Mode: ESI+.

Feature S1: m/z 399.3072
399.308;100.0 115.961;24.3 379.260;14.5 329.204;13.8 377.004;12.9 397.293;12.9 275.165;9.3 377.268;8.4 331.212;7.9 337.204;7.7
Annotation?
Ion formula probably C21H44NaO5+. Another ion of the same compound would help confirm this. Observed at 395 s.

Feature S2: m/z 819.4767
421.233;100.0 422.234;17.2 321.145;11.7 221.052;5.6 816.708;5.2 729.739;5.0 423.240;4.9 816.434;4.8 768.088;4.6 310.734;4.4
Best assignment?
Ion formula C36H78NaO14P2+; adduct and structure open. A better scan would help confirm this. Estimated probability 0.95. Observed at 357 s.

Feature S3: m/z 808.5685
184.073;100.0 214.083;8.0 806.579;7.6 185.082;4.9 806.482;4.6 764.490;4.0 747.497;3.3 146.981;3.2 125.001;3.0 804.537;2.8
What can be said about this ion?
[M+H]+ of C42H82NO11P; a weak lead is CCCCCCCCCCCCCCCC(=O)OCC(COP(=O)([O-])OCC[N+](C)(C)C)OC(=O)CCCCCCCC1OOC(CCCCCCCC)O1 or something close to it. Class: Glycerophospholipids. Estimated probability 0.51. Observed at 396 s.
Fragment ions: 214.083 C6H17NO5P+; 185.082 C9H13O4+; 184.073 C5H15NO4P+

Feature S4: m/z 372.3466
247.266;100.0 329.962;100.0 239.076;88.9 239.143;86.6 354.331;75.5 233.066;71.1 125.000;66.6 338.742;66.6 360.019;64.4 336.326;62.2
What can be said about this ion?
Ion formula probably C22H46NO3+. Some main peaks are unassigned, so the spectrum may be mixed. Observed at 364 s.

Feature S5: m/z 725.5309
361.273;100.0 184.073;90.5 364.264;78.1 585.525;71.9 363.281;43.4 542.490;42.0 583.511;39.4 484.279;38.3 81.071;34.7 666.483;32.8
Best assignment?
No formula scored well. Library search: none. Observed at 368 s.

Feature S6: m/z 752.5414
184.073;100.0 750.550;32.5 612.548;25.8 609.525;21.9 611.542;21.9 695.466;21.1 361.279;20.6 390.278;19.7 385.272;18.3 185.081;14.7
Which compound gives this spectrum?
No formula scored well. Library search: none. Observed at 368 s.

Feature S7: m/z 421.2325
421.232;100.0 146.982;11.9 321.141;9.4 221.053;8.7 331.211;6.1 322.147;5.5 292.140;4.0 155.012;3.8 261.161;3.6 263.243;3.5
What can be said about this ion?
[M+Na]+ of C18H39O7P; best candidate, uncertain: Tri(butoxyethyl)phosphate, CCCCOCCOP(=O)(OCCOCCCC)OCCOCCCC. Observed at 356 s.

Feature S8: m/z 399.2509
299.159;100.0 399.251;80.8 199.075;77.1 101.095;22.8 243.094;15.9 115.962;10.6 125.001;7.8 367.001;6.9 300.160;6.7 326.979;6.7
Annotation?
Ion formula C18H40O7P+; adduct and structure open. A better scan would help confirm this. Observed at 357 s.

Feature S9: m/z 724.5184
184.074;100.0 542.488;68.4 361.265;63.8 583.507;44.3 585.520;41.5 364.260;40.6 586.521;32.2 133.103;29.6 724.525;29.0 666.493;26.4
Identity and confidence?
No formula scored well. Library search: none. Observed at 377 s.

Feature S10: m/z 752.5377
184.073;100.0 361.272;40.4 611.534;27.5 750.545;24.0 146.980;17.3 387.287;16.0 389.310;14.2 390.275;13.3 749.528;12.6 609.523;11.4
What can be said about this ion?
No formula scored well. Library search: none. Observed at 406 s.

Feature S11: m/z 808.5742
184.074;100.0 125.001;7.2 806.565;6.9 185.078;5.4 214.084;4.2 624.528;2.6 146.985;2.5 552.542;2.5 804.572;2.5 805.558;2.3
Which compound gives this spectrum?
C42H83NO11P+; most likely C42H82NO11P as [M+H]+. No structure assigned. Class: Glycerophospholipids. Estimated probability 0.74. Observed at 418 s.
Fragment ions: 214.084 C6H17NO5P+; 184.074 C5H15NO4P+; 125.001 C2H6O4P+
Candidates, with the chance of each: CCCCCCCCCCCCCCCC(=O)OCC(COP(=O)([O-])OCC[N+](C)(C)C)OC(=O)CCCCCCCC1OOC(CCCCCCCC)O1 as [M+H]+ 0.45; CCCCCCCCCCCCCCCC(=O)OCC(COP(=O)(O)OCC[N+](C)(C)C)OC(=O)CCCCCCCC1OOOC1CCCCCCCC as [M]+ 0.07; not listed 0.48

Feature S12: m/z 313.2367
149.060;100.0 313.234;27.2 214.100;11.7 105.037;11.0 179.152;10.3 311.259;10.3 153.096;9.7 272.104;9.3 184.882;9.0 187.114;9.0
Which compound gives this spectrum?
Ion formula probably C18H33O4+. A better scan would help confirm this. Estimated probability 0.83. Observed at 331 s.
Fragment ions: 313.234 C18H33O4+ precursor; 149.060 C9H9O2+

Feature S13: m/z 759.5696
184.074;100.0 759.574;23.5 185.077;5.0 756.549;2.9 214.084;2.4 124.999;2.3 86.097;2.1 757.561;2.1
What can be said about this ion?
Probably PC 34:2, C42H80NO8P, as [M+H]+. What was isolated is the M+1 isotope of that ion. Estimated probability 0.84. Observed at 412 s.

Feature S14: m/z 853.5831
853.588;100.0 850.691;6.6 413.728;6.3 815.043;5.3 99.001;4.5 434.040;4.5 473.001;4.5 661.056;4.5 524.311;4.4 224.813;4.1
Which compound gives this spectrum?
Ion formula probably C42H86NaO15+. Another ion of the same compound would help confirm this. Observed at 355 s.

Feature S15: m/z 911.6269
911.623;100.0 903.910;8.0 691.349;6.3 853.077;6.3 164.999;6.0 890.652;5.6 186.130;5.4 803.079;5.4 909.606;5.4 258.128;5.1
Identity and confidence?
Ion formula probably C45H92NaO16+. Another ion of the same compound would help confirm this. Observed at 371 s.

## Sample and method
Instrument: impact
Study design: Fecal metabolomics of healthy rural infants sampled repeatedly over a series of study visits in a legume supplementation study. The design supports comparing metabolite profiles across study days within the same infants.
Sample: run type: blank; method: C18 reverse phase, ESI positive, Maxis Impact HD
Title: Malawi Legume Study
